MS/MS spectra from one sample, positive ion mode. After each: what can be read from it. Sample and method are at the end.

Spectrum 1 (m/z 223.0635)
	77.0055 896 = C2H5OS+ loss of C6H10O4
	81.0333 269 = C5H5O+ loss of C3H10O4S
	81.0698 255 = C6H9+ loss of C2H6O5S
	87.0440 899 = C4H7O2+ loss of C4H8O3S
	90.0457 174 = C7H6+•
	91.0543 602 = C7H7+ loss of CH8O5S
	105.0006 386 = C3H5O2S+ loss of C5H10O3
	107.0528 182 = C4H11OS+ loss of C4H4O4
	119.0163 999 = C4H7O2S+ loss of C4H8O3
	127.0320 155
	163.0783 185
	191.0386 149 = C7H11O4S+ loss of CH4O
	192.1064 144
	223.0640 174 = precursor
Best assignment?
Ion formula probably C8H15O5S+. This spectrum alone may not be enough to confirm it. (p = 0.71). Eluted at 2.4 min.
Candidates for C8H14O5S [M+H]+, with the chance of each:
  methyl 3-(3-methoxy-3-oxopropyl)sulfinylpropanoate, COC(=O)CCS(=O)CCC(=O)OC: 0.33
  something else: 0.67

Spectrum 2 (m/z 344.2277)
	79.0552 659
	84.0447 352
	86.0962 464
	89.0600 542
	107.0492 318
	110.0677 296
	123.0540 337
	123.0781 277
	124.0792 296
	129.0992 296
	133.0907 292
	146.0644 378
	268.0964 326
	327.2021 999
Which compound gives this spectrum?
Ion formula probably C14H34NO8+. A better scan would help confirm this. Eluted at 2.4 min.

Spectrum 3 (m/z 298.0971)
	83.0817 95
	114.9532 95
	119.0356 189 = C5H3N4+ loss of C6H13NO3S
	125.0563 95
	126.9857 114 = C5H3O2S+ loss of C6H13N5O
	130.9819 83
	132.9985 80
	136.0618 999 = C5H6N5+ loss of C6H10O3S
	137.0464 161 = C5H5N4O+ loss of C6H11NO2S
	156.1037 78
	215.0055 88
	227.0062 88
	239.1629 121
	279.2368 92
Best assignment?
Tentatively 5'-methylthioadenosine, CSCC1OC(n2cnc3c(N)ncnc32)C(O)C1O or a related isomer (C11H15N5O3S, [M+H]+). (p = 0.56). Eluted at 1.9 min.
Candidates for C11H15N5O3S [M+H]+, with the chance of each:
  5'-methylthioadenosine, CSCC1OC(n2cnc3c(N)ncnc32)C(O)C1O: 0.23
  CSC1C(O)C(CO)OC1n1cnc2c(N)ncnc21: 0.07
  CC1(n2cnc3c(N)ncnc32)OC(CO)C(O)C1S: 0.04
  something else: 0.66

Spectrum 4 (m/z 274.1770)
	79.0543 476 = C6H7+ loss of C6H17N3O4
	81.0332 406 = C5H5O+ loss of C7H19N3O3
	84.0811 219 = C5H10N+ loss of C7H14N2O4
	90.0550 999 = C3H8NO2+ loss of C9H16N2O2
	91.0557 346
	97.0294 193 = C5H5O2+ loss of C7H19N3O2
	105.0653 212 = C3H9N2O2+ loss of C9H15NO2
	123.0428 352 = C5H5N3O+•
	128.0660 203
	130.0469 209
	132.0777 974 = C4H10N3O2+ loss of C8H14O2
	137.0628 263
	179.0730 263
	274.1777 320 = precursor
What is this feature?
Ion formula probably C12H24N3O4+. A better scan would help confirm this. (p = 0.77). Eluted at 2.5 min.

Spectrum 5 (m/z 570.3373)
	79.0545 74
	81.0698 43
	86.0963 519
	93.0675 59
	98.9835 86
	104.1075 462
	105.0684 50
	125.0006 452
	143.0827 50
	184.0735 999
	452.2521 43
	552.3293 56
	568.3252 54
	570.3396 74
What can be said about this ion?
Small ions: 104.1075 C5H14NO+, 86.0963 C5H12N+, 79.0545 C6H7+. Eluted at 2.8 min.

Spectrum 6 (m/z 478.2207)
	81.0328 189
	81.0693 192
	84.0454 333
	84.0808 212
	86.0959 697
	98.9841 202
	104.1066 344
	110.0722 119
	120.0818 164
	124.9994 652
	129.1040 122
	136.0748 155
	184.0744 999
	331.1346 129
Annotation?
Small ions: 120.0818 C8H10N+, 104.1066 C5H14NO+, 86.0959 C5H12N+, 84.0808 C5H10N+, 84.0454 C4H6NO+, 81.0693 C6H9+. Eluted at 2.5 min.

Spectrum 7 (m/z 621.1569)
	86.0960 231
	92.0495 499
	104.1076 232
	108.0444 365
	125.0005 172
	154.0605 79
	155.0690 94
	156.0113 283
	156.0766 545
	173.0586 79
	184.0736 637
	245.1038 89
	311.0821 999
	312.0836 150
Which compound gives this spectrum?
Possibly a dimer of the ion at 311.0821. Small ions: 156.0766 C6H10N3O2+, 154.0605 C6H8N3O2+, 104.1076 C5H14NO+, 92.0495 C6H6N+, 86.0960 C5H12N+. Eluted at 2.7 min.

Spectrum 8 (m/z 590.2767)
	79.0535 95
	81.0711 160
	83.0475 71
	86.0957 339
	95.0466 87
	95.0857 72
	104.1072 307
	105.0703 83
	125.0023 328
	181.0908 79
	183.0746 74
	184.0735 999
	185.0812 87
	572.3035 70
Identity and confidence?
Small ions: 105.0703 C8H9+, 104.1072 C5H14NO+, 95.0857 C7H11+, 86.0957 C5H12N+. Eluted at 2.7 min.

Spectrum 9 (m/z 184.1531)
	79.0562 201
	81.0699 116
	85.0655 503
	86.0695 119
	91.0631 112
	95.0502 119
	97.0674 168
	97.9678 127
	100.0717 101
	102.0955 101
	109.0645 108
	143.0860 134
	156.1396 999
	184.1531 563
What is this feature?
Reads as inorganic or metal-containing ion. A better scan would help confirm this. (p = 0.69). Eluted at 2.8 min.

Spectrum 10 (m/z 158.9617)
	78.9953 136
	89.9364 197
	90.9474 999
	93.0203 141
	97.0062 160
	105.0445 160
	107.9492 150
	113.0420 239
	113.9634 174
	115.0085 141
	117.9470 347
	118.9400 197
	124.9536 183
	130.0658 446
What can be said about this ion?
Reads as inorganic or metal-containing ion. A better scan would help confirm this. (p = 0.76). Eluted at 2.2 min.

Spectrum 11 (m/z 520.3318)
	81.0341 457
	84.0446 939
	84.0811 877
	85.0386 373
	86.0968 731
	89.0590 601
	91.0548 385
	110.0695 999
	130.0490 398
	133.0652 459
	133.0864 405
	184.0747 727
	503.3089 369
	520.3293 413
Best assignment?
Small ions: 133.0864 C6H13O3+, 91.0548 C7H7+, 89.0590 C4H9O2+, 86.0968 C5H12N+, 84.0811 C5H10N+, 84.0446 C4H6NO+, 81.0341 C5H5O+. Eluted at 2.5 min.

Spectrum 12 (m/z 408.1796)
	79.0540 100 = C6H7+
	81.0317 139
	84.0430 142
	84.0804 178 = C5H10N+
	86.0969 829 = C5H12N+
	87.1004 115
	91.0540 127 = C7H7+
	98.9850 288 = H4O4P+
	104.1070 250 = C5H14NO+
	110.0700 102
	125.0004 686 = C2H6O4P+
	143.0099 83 = C2H8O5P+
	184.0734 999 = C5H15NO4P+
	408.1788 127 = precursor
Identity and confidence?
Ion formula probably C17H31NO8P+. (p = 0.70). Eluted at 2.4 min.

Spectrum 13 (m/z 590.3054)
	81.0344 43 = C5H5O+
	86.0958 489 = C5H12N+
	98.9840 100 = H4O4P+
	104.1068 276 = C5H14NO+
	105.0710 52 = C8H9+
	125.0006 330 = C2H6O4P+
	145.1045 41
	184.0739 999 = C5H15NO4P+
	185.0796 48
	590.3130 58 = precursor
What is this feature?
Ion formula probably C28H49NO10P+. (p = 0.75). Eluted at 2.8 min.

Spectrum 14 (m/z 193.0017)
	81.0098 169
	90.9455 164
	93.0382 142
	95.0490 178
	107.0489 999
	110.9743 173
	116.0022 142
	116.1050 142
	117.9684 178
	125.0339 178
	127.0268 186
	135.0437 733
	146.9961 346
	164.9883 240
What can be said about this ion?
Mass differences fit CH2O2 to 146.9961. Small ions: 125.0339 C5H5N2O2+. Eluted at 2.3 min.

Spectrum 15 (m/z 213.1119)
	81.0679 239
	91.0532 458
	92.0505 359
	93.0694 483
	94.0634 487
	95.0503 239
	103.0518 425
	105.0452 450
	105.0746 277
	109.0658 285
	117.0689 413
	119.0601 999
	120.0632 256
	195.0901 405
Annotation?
Ion formula probably C11H17O4+. A better scan would help confirm this. Much of the strong signal is not assigned to this ion. Eluted at 2.5 min.

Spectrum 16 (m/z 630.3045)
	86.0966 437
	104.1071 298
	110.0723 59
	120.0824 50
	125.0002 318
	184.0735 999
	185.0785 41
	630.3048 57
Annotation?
Small ions: 104.1071 C5H14NO+, 86.0966 C5H12N+. Eluted at 2.6 min.

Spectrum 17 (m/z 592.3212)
	86.0966 524 = C5H12N+
	93.0684 51
	95.0484 48 = C6H7O+
	98.9841 60 = H4O4P+
	104.1073 227 = C5H14NO+
	123.0547 44
	124.9996 400 = C2H6O4P+
	184.0740 999 = C5H15NO4P+
	185.0763 94
	590.3030 67
	592.3236 127 = precursor
What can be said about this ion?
Tentatively 2-(prostaglandin H2)-glycero-3-phosphocholine, CCCCCC(O)C=CC1C2CC(OO2)C1CC=CCCCC(=O)OC(CO)COP(=O)([O-])OCC[N+](C)(C)C or a related isomer (C28H50NO10P, [M+H]+). Likely class: Fatty Acyls. (p = 0.51). Eluted at 2.8 min.
Candidates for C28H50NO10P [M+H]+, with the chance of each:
  2-(prostaglandin H2)-glycero-3-phosphocholine, CCCCCC(O)C=CC1C2CC(OO2)C1CC=CCCCC(=O)OC(CO)COP(=O)([O-])OCC[N+](C)(C)C: 0.16
  2-(prostaglandin E2)-glycero-3-phosphocholine, CCCCCC(O)C=CC1C(O)CC(=O)C1CC=CCCCC(=O)OC(CO)COP(=O)([O-])OCC[N+](C)(C)C: 0.12
  something else: 0.72

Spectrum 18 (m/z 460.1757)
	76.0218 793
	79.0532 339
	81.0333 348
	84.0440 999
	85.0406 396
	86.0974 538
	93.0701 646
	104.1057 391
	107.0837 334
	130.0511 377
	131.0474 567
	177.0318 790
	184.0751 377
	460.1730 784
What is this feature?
Small ions: 93.0701 C7H9+, 86.0974 C5H12N+, 85.0406 C3H5N2O+, 84.0440 C4H6NO+. Eluted at 2.6 min.

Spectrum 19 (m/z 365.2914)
	81.0288 51
	81.0702 90 = C6H9+
	85.0656 72 = C5H9O+
	91.0547 85 = C7H7+
	107.0860 153 = C8H11+
	123.0803 74 = C8H11O+
	136.0817 53
	156.1395 999 = C9H18NO+
	157.1429 65
	167.0928 56 = C7H11N4O+ loss of C13H26O
	169.1044 62
	178.0822 76
	183.1505 573 = C10H19N2O+ loss of C10H18N2O
	226.1447 51
Best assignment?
Composition C20H37N4O2+; not identified further. A better scan would help confirm this. (p = 0.93). Eluted at 2.8 min.

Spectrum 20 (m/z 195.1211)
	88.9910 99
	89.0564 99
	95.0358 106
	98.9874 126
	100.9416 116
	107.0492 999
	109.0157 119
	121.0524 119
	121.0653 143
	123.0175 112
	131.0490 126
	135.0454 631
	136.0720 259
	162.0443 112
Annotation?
Ion formula probably C11H16NO2+. The selected precursor is its M+1 isotope peak. (p = 0.72). Eluted at 2.4 min.

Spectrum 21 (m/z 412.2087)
	81.0680 85
	84.0439 121 = C4H6NO+
	86.0963 512 = C5H12N+
	87.0988 78
	93.0690 77 = C7H9+
	98.9843 120 = H4O4P+
	104.1068 488 = C5H14NO+
	109.1008 102 = C8H13+
	124.9999 666 = C2H6O4P+
	127.0312 99
	151.0351 66
	184.0741 999 = C5H15NO4P+
	185.0945 60 = C6H18O4P+
	412.2110 307 = precursor
Best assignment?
A weak lead: LPC 9:1;O, C17H34NO8P, [M+H]+. (p = 0.86). Eluted at 2.5 min.

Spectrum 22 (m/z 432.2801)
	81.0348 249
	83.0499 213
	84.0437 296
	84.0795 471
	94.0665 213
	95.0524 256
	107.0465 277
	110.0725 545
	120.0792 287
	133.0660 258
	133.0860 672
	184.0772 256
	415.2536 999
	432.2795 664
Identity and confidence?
Mass differences fit NH3 to 415.2536. Small ions: 84.0437 C4H6NO+, 83.0499 C5H7O+. Eluted at 2.5 min.

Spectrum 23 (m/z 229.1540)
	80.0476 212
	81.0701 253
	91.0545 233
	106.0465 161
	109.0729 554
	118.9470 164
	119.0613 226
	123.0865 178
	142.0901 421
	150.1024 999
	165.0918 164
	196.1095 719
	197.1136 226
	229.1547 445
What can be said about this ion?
Ion formula probably C11H21N2O3+. A better scan would help confirm this. Eluted at 2.3 min.

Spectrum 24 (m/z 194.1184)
	91.0557 100
	105.0478 92
	105.0715 80
	106.0500 90
	106.0706 87
	107.0491 939 = C7H7O+ loss of C4H9NO
	108.0537 280
	112.9934 82
	130.0643 90 = C9H8N+ loss of C2H8O2
	135.0452 999 = C8H7O2+ loss of C3H9N
	139.0308 82
	146.9987 90
	150.1091 82
	194.1183 587 = precursor
Annotation?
Ion formula probably C11H16NO2+. (p = 0.86). Eluted at 2.3 min.

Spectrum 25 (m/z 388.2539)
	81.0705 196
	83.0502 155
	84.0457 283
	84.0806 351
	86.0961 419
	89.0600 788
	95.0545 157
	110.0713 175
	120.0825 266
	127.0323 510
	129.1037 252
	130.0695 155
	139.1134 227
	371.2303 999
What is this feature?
Ion formula probably C16H38NO9+. A better scan would help confirm this. Eluted at 2.5 min.

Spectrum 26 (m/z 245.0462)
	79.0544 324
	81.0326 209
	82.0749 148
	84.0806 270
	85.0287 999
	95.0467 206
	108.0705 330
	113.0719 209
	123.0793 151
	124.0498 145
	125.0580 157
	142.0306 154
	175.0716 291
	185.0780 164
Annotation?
Small ions: 113.0719 C5H9N2O+, 85.0287 C4H5O2+, 79.0544 C6H7+. Eluted at 2.4 min.

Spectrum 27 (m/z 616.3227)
	86.0965 400 = C5H12N+
	104.1072 410 = C5H14NO+
	105.1063 41
	125.0007 446 = C2H6O4P+
	184.0739 999 = C5H15NO4P+
	185.0735 57
	614.3126 55
	616.3187 77
Best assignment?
A weak lead: LPC 22:6;O3, C30H50NO10P, [M+H]+. (p = 0.66). Eluted at 2.8 min.

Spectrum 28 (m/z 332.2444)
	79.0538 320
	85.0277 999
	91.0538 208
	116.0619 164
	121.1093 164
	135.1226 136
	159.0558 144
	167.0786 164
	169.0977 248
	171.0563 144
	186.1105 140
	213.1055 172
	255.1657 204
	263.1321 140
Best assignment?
Composition C17H34NO5+; not identified further. A better scan would help confirm this. Eluted at 2.7 min.

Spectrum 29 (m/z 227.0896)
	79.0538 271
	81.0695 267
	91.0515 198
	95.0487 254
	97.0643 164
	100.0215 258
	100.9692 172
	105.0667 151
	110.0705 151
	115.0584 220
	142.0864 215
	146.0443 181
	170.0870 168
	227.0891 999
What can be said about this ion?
Ion formula probably C9H16NaO5+. Another ion of the same compound would help confirm this. Eluted at 2.5 min.

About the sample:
Organism: Mus musculus
Acquired on: maXis
Preparation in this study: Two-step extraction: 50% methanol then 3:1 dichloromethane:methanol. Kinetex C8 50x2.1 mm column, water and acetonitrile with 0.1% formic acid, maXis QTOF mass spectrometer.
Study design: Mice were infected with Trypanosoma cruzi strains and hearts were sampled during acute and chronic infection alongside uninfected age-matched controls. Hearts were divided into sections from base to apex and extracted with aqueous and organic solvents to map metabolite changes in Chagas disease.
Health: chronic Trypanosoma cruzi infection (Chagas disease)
Material: heart tissue
Title: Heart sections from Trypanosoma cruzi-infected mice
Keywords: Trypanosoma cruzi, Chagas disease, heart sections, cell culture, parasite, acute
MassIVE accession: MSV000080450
